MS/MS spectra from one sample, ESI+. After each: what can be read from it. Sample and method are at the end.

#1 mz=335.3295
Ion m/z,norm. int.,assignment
95.085,63,C7H11+
97.100,41,C7H13+
109.101,57,C8H13+
111.116,22,C8H15+
114.090,16,
121.100,31,C9H13+
123.116,43,C9H15+
135.117,35,C10H15+
137.132,20,C10H17+ (loss of C13H26O)
147.116,21,C11H15+ (loss of C12H28O)
149.132,26,C11H17+ (loss of C12H26O)
161.132,15,C12H17+ (loss of C11H26O)
301.288,69,C22H37+ (loss of CH6O)
319.297,100,C22H39O+ (loss of CH4)
Which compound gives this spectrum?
Tentative composition C23H43O+. This scan alone may not settle the call. Estimated probability 0.52. RT 33.2 min.

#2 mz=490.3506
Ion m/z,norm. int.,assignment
95.084,34,C7H11+
99.043,39,C5H7O2+
109.101,42,C8H13+
188.198,37,
203.105,45,C13H15O2+
222.061,52,
287.164,100,C18H23O3+
317.055,33,
347.803,34,
378.297,75,C23H40NO3+ (loss of C6H8O2)
431.386,54,
472.460,49,
480.315,36,
487.131,39,
Identity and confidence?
Tentative composition C29H48NO5+. Estimated probability 0.72. RT 33.4 min.

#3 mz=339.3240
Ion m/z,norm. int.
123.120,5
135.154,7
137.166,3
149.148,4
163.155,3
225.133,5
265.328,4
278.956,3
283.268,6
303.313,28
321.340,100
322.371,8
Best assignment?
Ion formula C22H43O2+; adduct and structure open. This scan alone may not settle the call. Much of the strong signal is not assigned to this ion. RT 33.5 min.

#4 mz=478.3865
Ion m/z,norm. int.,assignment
95.085,26,C7H11+
97.101,23,C7H13+
99.044,17,C5H7O2+
102.127,65,C6H16N+
103.130,17,
109.101,64,C8H13+
119.016,29,
123.116,42,C9H15+
151.147,24,C11H19+
167.993,24,
179.107,19,C11H15O2+
250.251,29,
300.325,100,C19H42NO+ (loss of C10H10O3)
460.416,22,
Identity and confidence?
Tentative composition C29H52NO4+. Estimated probability 0.85. RT 33.6 min.

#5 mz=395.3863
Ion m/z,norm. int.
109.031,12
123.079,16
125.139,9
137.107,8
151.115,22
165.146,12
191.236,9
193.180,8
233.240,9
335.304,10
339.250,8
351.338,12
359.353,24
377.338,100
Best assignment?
Ion formula C26H51O2+; adduct and structure open. This scan alone may not settle the call. Much of the strong signal is not assigned to this ion. RT 33.6 min.

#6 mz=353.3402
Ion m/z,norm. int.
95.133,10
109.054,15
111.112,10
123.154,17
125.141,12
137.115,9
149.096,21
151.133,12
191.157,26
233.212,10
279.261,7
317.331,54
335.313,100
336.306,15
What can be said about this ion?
Ion formula C23H45O2+; adduct and structure open. This scan alone may not settle the call. Much of the strong signal is not assigned to this ion. RT 33.7 min.

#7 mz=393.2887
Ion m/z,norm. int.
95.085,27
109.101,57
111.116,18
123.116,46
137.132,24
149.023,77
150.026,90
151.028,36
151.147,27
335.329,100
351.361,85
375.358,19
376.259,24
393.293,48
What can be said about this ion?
By mass alone: 151.147 C11H19+, 137.132 C10H17+, 123.116 C9H15+, 111.116 C8H15+, 109.101 C8H13+, 95.085 C7H11+. No formula scored well. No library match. RT 33.7 min.

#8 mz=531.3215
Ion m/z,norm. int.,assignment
213.030,5,C9H10O4P+
269.093,4,
292.201,9,
307.108,6,C16H20O4P+
363.165,29,
419.197,100,C23H32O5P+ (loss of C8H16)
475.258,31,C27H40O5P+ (loss of C4H8)
512.418,3,
531.317,3,precursor
Annotation?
Tentative composition C31H48O5P+. Estimated probability 0.62. RT 33.7 min.

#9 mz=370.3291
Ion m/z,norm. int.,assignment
95.085,62,C7H11+
97.101,50,C7H13+
99.080,7,C6H11O+
109.101,47,C8H13+
111.116,23,C8H15+
123.116,26,C9H15+
137.132,9,C10H17+
151.148,5,C11H19+
305.319,5,
324.325,18,C21H42NO+ (loss of CH2O2)
328.320,43,C20H42NO2+ (loss of C2H2O)
334.309,9,C22H40NO+ (loss of 2 H2O)
340.357,14,
352.356,100,
Best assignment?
Ion C22H44NO3+, likely [M+H]+ of C22H43NO3; structure open. Estimated probability 0.81. RT 34.3 min.

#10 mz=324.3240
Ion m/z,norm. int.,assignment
95.085,5,C7H11+
97.101,4,C7H13+
109.101,4,C8H13+
111.116,3,C8H15+
121.101,2,C9H13+
123.116,3,C9H15+
125.095,1,C8H13O+ (loss of C13H29N)
135.116,3,C10H15+ (loss of C11H27NO)
149.132,3,C11H17+ (loss of C10H25NO)
163.148,2,C12H19+ (loss of C9H23NO)
282.315,2,C19H40N+ (loss of C2H2O)
289.288,3,C21H37+ (loss of H2O + NH3)
307.298,17,C21H39O+ (loss of NH3)
324.325,100,precursor
Annotation?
Tentatively the lipid FA 21:1 amide (C21H41NO, [M+H]+). Estimated probability 0.63. RT 34.4 min.

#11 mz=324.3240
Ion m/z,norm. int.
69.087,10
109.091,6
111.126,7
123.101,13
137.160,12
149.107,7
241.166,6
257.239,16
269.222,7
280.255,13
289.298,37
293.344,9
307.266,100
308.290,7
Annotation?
Tentative composition C21H42NO+. This scan alone may not settle the call. RT 34.4 min.

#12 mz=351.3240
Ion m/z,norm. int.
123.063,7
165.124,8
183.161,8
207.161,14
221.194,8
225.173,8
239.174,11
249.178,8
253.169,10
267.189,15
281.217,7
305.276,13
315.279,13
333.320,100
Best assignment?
Ion formula C23H43O2+; adduct and structure open. This scan alone may not settle the call. Much of the strong signal is not assigned to this ion. RT 34.5 min.

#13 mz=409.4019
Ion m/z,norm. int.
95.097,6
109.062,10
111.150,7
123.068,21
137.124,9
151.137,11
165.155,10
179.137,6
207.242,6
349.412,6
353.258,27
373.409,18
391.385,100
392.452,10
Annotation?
Ion formula C27H53O2+; adduct and structure open. This scan alone may not settle the call. Much of the strong signal is not assigned to this ion. RT 34.5 min.

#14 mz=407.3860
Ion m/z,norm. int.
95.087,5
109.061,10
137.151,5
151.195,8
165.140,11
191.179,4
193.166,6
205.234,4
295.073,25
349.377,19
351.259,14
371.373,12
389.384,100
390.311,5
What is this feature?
Ion formula C27H51O2+; adduct and structure open. This scan alone may not settle the call. Much of the strong signal is not assigned to this ion. RT 34.6 min.

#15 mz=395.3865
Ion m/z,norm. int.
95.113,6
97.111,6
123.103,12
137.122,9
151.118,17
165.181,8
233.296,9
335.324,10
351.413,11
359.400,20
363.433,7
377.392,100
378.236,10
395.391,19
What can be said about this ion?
Ion formula C26H51O2+; adduct and structure open. This scan alone may not settle the call. Much of the strong signal is not assigned to this ion. RT 34.7 min.

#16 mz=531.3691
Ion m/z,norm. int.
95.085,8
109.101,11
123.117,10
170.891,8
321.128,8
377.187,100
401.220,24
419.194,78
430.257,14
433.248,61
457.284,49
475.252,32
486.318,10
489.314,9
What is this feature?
By mass alone: 123.117 C9H15+, 109.101 C8H13+, 95.085 C7H11+. No formula scored well. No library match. RT 34.8 min.

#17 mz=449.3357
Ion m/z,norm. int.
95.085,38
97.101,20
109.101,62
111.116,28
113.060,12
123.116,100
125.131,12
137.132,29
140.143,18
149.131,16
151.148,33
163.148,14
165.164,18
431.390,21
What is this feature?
Candidate ion formulas, none certain: C26H45N2O4+ 0.64. The first would be C26H44N2O4 as [M+H]+. If C26H45N2O4+: assigned ions: 163.148 C12H19+, 151.148 C11H19+, 149.131 C11H17+, 140.143 C9H18N+, 137.132 C10H17+, 125.131 C9H17+, 123.116 C9H15+, 113.060 C6H9O2+, 111.116 C8H15+, 109.101 C8H13+, 97.101 C7H13+, 95.085 C7H11+. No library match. RT 34.8 min.

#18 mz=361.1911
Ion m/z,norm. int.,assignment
249.067,22,C13H14O3P+ (loss of C8H16)
305.129,81,C17H22O3P+ (loss of C4H8)
361.192,100,precursor
Which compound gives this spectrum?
Tentative composition C21H30O3P+. Likely class: Benzene and substituted derivatives. Estimated probability 0.63. RT 34.9 min.
Chance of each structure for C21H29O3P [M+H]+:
- CC(C)(C)c1ccc(OP(C)(=O)Oc2ccc(C(C)(C)C)cc2)cc1: 0.13
- CC(C)(C)c1ccccc1OP(C)(=O)Oc1ccccc1C(C)(C)C (in silico): 0.03
- not listed: 0.84

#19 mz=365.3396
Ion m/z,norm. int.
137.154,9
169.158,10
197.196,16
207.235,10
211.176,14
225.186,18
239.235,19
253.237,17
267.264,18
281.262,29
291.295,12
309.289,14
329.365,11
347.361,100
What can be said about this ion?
Ion formula C24H45O2+; adduct and structure open. This scan alone may not settle the call. Much of the strong signal is not assigned to this ion. RT 35.0 min.

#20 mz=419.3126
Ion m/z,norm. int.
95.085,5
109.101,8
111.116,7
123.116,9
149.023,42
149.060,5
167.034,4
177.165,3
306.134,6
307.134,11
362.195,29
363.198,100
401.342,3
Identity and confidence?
Tentative composition C26H43O4+. This scan alone may not settle the call. RT 35.2 min.

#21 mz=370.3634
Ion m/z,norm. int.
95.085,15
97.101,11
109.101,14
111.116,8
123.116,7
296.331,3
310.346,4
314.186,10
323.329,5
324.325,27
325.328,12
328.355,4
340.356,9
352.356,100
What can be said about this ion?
By mass alone: 123.116 C9H15+, 111.116 C8H15+, 109.101 C8H13+, 97.101 C7H13+, 95.085 C7H11+. No formula scored well. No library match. RT 35.2 min.

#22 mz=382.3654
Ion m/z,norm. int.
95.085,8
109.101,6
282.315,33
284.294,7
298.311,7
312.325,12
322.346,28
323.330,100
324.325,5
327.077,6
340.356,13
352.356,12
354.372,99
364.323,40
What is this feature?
Neutral losses: CO to 354.372, CH2O to 352.356, C2H2O to 340.356, C2H4O2 to 322.346. By mass alone: 109.101 C8H13+, 95.085 C7H11+. No formula scored well. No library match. RT 35.3 min.

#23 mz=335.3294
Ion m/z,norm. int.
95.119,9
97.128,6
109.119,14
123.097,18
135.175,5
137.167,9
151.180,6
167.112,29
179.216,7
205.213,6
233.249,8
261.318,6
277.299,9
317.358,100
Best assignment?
Ion formula C23H43O+; adduct and structure open. This scan alone may not settle the call. Much of the strong signal is not assigned to this ion. RT 35.4 min.

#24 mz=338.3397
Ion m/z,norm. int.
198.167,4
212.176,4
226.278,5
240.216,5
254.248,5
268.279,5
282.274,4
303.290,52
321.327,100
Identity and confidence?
Ion formula C22H44NO+; adduct and structure open. This scan alone may not settle the call. Much of the strong signal is not assigned to this ion. RT 35.4 min.

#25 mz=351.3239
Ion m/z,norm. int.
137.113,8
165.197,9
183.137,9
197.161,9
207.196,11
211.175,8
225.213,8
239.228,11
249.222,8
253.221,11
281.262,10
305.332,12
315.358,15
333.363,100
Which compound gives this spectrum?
Ion formula C23H43O2+; adduct and structure open. This scan alone may not settle the call. Much of the strong signal is not assigned to this ion. RT 35.5 min.

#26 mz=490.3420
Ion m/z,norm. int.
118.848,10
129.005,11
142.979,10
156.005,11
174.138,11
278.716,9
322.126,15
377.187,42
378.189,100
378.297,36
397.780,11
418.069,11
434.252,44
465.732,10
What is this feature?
Tentative composition C29H49NO3P+. Another ion of the same compound would help confirm this. RT 35.5 min.

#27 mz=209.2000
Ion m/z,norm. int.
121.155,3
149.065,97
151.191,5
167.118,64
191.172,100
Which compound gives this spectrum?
Ion formula C13H25N2+; adduct and structure open. This scan alone may not settle the call. Much of the strong signal is not assigned to this ion. RT 35.6 min.

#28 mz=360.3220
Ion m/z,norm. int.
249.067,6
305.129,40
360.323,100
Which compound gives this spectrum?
Ion formula C22H43NNaO+; adduct and structure open. Another ion of the same compound would help confirm this. RT 35.6 min.

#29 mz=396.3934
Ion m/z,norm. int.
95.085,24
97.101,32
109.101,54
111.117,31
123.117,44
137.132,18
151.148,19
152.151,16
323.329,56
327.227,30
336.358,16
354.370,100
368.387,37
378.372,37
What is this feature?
By mass alone: 151.148 C11H19+, 137.132 C10H17+, 123.117 C9H15+, 111.117 C8H15+, 109.101 C8H13+, 97.101 C7H13+, 95.085 C7H11+. Candidate ion formulas, none certain: C24H50N3O+ 0.15. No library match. RT 35.7 min.

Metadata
Source: Homo sapiens
Acquired on: LTQ Orbitrap Velos
Extract: MPLEx chloroform phase (lipids)
Treatment: icMERS-CoV infection
Material: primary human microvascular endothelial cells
Time: 12 h
Method: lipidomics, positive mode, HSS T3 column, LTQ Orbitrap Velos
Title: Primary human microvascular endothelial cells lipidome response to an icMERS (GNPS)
